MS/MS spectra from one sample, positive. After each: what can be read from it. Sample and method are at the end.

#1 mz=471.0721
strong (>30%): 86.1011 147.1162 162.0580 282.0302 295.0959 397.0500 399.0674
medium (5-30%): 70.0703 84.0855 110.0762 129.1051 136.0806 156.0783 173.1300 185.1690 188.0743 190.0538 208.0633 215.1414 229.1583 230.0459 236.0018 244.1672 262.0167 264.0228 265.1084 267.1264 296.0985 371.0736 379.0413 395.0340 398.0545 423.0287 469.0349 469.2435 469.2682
Formula candidates: C18H19N2O11S+ (score 0.18, explains 74%). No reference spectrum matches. Retention 167 s.

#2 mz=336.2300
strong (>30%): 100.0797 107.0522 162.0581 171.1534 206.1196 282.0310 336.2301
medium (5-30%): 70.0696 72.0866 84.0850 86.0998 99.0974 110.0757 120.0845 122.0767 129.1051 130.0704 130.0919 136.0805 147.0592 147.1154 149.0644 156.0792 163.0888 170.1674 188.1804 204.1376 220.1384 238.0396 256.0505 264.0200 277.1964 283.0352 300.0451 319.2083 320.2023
Ion formula C18H30N3O3+; adduct and structure open. This scan alone may not settle the call. Some main peaks are unassigned, so the spectrum may be mixed. Retention 168 s.

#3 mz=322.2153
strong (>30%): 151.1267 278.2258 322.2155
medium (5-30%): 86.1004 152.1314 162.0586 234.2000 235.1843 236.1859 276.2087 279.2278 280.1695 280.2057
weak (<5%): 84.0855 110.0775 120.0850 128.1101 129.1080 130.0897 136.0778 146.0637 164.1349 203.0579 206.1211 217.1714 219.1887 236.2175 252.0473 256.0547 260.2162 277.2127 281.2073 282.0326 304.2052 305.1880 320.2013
Precursor loses C2H2O to 280.2057, C3H6 to 280.1695, CO2 to 278.2258, CH2O2 to 276.2087. Formula candidates: C15H33NO4P+ (score 0.12, explains 70%). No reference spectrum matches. Retention 170 s.

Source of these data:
Species: Mus musculus
Acquired on: impact
Treatment: Trypanosoma cruzi infection (CL+Luc)
Extract: 50% methanol
Health: Chagas disease (infected)
Time: day 10 post-infection
Method: LC-MS C18 positive ESI, maXis Impact
Material: feces
Latitude and longitude as deposited: 32.84 N, 117.26 W
Infection phase: post
MassIVE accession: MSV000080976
